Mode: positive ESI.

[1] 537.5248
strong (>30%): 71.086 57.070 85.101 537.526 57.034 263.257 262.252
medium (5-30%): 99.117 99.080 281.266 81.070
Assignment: Best ion formula, uncertain: C35H69O3+. Estimated probability 0.60.
Peak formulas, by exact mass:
- 57.034 C3H5O+
- 57.070 C4H9+
- 71.086 C5H11+
- 81.070 C6H9+
- 85.101 C6H13+
- 99.080 C6H11O+
- 99.117 C7H15+
- 537.526 C35H69O3+ (precursor)

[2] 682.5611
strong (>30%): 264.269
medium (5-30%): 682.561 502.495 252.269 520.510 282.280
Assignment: Likely the lipid HexCer 34:1;O2 (C40H77NO8, [M+H-H2O]+). Estimated probability 0.81.
Peak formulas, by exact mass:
- 252.269 C17H34N+
- 264.269 C18H34N+
- 282.280 C18H36NO+
- 520.510 C34H66NO2+
- 682.561 C40H76NO7+ (precursor)

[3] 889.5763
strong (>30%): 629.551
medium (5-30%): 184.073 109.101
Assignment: Likely formula C47H85O13P ([M+H]+, ion C47H86O13P+). Estimated probability 0.72.
Peak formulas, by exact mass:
- 109.101 C8H13+
- 184.073 C9H12O4+•
- 629.551 C41H73O4+

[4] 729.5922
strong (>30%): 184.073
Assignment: Lipid SM 36:2;O2 (C41H81N2O6P, [M+H]+); chains and positions are not fixed. Estimated probability 1.00.
Peak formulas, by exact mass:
- 184.073 C5H15NO4P+

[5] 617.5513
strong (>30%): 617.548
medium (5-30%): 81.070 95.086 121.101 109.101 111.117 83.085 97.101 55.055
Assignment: Best ion formula, uncertain: C40H73O4+.
Peak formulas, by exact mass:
- 55.055 C4H7+
- 81.070 C6H9+
- 83.085 C6H11+
- 95.086 C7H11+
- 97.101 C7H13+
- 109.101 C8H13+
- 111.117 C8H15+
- 121.101 C9H13+
- 617.548 C40H73O4+ (precursor)

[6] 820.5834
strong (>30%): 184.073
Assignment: Best ion formula, uncertain: C47H83NO8P+.
Peak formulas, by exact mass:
- 184.073 C5H15NO4P+

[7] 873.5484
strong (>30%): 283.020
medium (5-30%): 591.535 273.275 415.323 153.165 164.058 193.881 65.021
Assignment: Likely the lipid PI 35:1 (C44H83O13P, [M+Na]+). Another ion of the same compound would help confirm this. Estimated probability 0.73.
Peak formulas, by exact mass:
- 283.020 C6H13NaO9P+

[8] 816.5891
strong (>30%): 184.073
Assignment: Likely formula C48H82NO7P ([M+H]+, ion C48H83NO7P+). Estimated probability 0.80.
Peak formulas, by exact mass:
- 184.073 C5H15NO4P+

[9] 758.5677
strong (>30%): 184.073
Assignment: Likely formula C42H80NO8P ([M+H]+, ion C42H81NO8P+). Estimated probability 0.89.
Peak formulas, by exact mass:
- 184.073 C5H15NO4P+

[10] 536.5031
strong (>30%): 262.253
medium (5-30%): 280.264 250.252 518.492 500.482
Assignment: Tentatively the lipid Cer 34:2;O2 (C34H65NO3, [M+H]+). Estimated probability 0.53.
Peak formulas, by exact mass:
- 262.253 C18H32N+
- 280.264 C18H34NO+
- 500.482 C34H62NO+ loss of 2 H2O
- 518.492 C34H64NO2+ loss of H2O

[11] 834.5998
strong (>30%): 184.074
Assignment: Likely the lipid PC 40:6 (C48H84NO8P, [M+H]+). Estimated probability 0.88.
Peak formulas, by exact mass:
- 184.074 C5H15NO4P+

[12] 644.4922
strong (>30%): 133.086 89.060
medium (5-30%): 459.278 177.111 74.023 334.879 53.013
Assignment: Likely formula C32H66O11 ([M+NH4]+, ion C32H70NO11+). Class: Organooxygen compounds. Estimated probability 0.87.
Candidates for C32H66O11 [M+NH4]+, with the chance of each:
- CCCCCCCCCCCCOCCOCCOCCOCCOCCOCCOCCOCCOCCOCCO: 0.37
- CC(C)CC(C)CC(CC(C)C)OCCOCCOCCOCCOCCOCCOCCOCCOCCOCCO: 0.06
- CCCCCCCCCCC(C)OCCOCCOCCOCCOCCOCCOCCOCCOCCOCCO (in silico): 0.04
- not listed: 0.53
Peak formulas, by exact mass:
- 89.060 C4H9O2+
- 133.086 C6H13O3+

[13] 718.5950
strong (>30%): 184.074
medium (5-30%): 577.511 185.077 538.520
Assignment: Lipid SM 35:1;O2 (C40H81N2O6P, [M+H]+); chains and positions are not fixed. What was isolated is the M+1 isotope of that ion. Estimated probability 0.93.

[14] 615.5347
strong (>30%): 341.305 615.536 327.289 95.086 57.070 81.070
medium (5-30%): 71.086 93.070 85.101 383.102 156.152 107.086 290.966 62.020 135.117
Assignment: Formula candidates: C40H71O4+, score 0.87. Top candidate: [M+H]+ of C40H70O4. Assuming C40H71O4+: peaks explained: 341.305 C21H41O3+, 327.289 C20H39O3+, 135.117 C10H15+, 107.086 C8H11+, 95.086 C7H11+, 93.070 C7H9+, 85.101 C6H13+, 81.070 C6H9+, 71.086 C5H11+, 57.070 C4H9+. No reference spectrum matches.

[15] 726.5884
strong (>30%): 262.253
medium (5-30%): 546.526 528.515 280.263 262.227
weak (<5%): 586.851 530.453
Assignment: Likely the lipid HexCer 36:2;O2 (C42H79NO8, [M+H]+). Estimated probability 0.71.
Peak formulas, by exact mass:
- 262.253 C18H32N+
- 280.263 C18H34NO+
- 528.515 C36H66NO+
- 546.526 C36H68NO2+

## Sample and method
Organism: Homo sapiens
Acquired on: Thermo Q Exactive Orbitrap
Preparation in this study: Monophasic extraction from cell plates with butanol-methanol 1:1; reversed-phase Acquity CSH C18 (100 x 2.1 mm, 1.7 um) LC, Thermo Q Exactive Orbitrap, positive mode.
Strain: 22Rv1
Genotype: wild type control
Material: prostate cancer cells
Extract: butanol-methanol 1:1
This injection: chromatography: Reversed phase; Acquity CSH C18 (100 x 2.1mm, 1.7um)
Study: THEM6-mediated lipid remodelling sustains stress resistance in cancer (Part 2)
